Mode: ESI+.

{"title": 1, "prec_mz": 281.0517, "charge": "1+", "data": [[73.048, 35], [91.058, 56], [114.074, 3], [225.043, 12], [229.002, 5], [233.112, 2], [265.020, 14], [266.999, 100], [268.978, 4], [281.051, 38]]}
Reads as siloxane background ion. Eluted at 173 s.

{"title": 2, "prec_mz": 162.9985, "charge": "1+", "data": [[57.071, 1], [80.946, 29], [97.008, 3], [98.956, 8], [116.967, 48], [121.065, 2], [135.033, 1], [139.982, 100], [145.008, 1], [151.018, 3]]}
Reads as inorganic or metal-containing ion. Eluted at 163 s.

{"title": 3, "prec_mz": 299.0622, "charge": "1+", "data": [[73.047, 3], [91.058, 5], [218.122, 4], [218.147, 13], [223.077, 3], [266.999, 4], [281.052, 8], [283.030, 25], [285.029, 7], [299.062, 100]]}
Reads as metal adduct ion. Eluted at 183 s.

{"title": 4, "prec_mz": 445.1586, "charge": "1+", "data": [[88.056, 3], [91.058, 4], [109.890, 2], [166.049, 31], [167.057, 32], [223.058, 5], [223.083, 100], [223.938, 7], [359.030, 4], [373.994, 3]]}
Tentative composition C18H21N8O6+. Eluted at 175 s.
Annotated peaks: 223.083 C9H11N4O3+; 223.058 C7H7N6O3+; 167.057 C6H7N4O2+; 166.049 C6H6N4O2+•

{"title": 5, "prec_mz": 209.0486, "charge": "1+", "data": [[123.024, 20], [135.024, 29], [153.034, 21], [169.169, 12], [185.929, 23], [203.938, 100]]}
Reads as inorganic or metal-containing ion. A better scan would help confirm this. Eluted at 168 s.

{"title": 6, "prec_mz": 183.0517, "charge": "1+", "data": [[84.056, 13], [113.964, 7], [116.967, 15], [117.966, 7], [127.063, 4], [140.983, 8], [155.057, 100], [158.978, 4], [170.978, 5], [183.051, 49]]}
Tentative composition C6H7N4O3+. This spectrum alone may not be enough to confirm it. Eluted at 176 s.
Annotated peaks: 183.051 precursor; 155.057 C5H7N4O2+ loss of CO; 84.056 C3H6N3+ loss of C3HNO3
Structure candidates for C6H6N4O3 [M+H]+, most likely first: 7-hydroxy-4a,5-dihydro-1H-pteridine-2,4-dione, O=C1NC(=O)C2NC=C(O)N=C2N1 (5%); 1,4a,5,7-tetrahydropyrimido[5,4-d]pyrimidine-2,4,6-trione, O=C1NC(=O)C2NC(=O)NC=C2N1 (4%); 1,5,7,8-tetrahydropteridine-2,4,6-trione, O=C1CNc2[nH]c(=O)[nH]c(=O)c2N1 (4%); 7-hydroxy-1,5,7,8-tetrahydropteridine-2,6-dione, O=C1Nc2cnc(=O)[nH]c2NC1O (3%); 7-hydroxy-3,5,7,8-tetrahydropteridine-4,6-dione, O=C1Nc2c(nc[nH]c2=O)NC1O (3%); not listed (81%)

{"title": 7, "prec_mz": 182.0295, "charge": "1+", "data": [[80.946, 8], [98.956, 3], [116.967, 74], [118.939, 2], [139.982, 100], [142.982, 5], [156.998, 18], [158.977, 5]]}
Reads as inorganic or metal-containing ion. Eluted at 165 s.

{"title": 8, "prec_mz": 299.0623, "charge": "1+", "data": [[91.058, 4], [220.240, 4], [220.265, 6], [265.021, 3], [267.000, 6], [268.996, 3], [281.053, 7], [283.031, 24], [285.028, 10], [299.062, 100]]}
Reads as metal adduct ion. Eluted at 172 s.

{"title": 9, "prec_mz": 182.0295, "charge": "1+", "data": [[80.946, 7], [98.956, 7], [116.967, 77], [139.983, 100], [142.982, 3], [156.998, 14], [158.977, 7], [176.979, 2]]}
Reads as inorganic or metal-containing ion. Eluted at 171 s.

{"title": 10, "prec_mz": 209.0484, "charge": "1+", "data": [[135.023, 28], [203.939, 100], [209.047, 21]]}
Reads as inorganic or metal-containing ion. A better scan would help confirm this. Eluted at 180 s.

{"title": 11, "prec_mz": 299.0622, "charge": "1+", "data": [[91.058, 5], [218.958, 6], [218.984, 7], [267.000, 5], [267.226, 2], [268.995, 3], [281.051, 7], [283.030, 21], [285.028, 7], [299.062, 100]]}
Reads as metal adduct ion. Eluted at 178 s.

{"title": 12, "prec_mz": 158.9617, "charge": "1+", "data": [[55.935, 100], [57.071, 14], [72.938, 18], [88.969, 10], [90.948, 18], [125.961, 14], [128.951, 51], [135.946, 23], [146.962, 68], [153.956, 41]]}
Reads as inorganic or metal-containing ion. Eluted at 171 s.

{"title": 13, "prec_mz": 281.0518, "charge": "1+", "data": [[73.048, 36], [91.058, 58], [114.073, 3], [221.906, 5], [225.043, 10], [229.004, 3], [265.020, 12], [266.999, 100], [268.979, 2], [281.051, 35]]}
Reads as siloxane background ion. Eluted at 167 s.

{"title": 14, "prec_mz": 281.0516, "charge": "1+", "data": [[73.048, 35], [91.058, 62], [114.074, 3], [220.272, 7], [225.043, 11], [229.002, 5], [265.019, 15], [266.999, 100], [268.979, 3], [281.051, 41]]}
Reads as siloxane background ion. Eluted at 183 s.

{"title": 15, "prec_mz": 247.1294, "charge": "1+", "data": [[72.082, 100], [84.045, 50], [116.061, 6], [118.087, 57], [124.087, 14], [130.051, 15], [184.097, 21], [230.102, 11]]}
[M+H]+ of C10H18N2O5, probably gamma-glutamylvaline, CC(C)C(NC(=O)CCC(N)C(=O)O)C(=O)O. Class: Carboxylic acids and derivatives. Eluted at 164 s.
Annotated peaks: 230.102 C10H16NO5+ loss of NH3; 184.097 C9H14NO3+ loss of CH5NO2; 130.051 C5H8NO3+; 118.087 C5H12NO2+; 84.045 C4H6NO+; 72.082 C4H10N+ valine immonium
Structure candidates for C10H18N2O5 [M+H]+, most likely first: gamma-glutamylvaline, CC(C)C(NC(=O)CCC(N)C(=O)O)C(=O)O (70%); 2-amino-5-[[(1S)-1-carboxybutyl]amino]-5-oxopentanoic acid, CCCC(NC(=O)CCC(N)C(=O)O)C(=O)O (4%); not listed (26%)

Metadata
Species: Synechococcus elongatus
Acquired on: Q Exactive HF
Genotype: wild type
Extract: 20% methanol
Treatment: CutA protein flow injection
Dataset: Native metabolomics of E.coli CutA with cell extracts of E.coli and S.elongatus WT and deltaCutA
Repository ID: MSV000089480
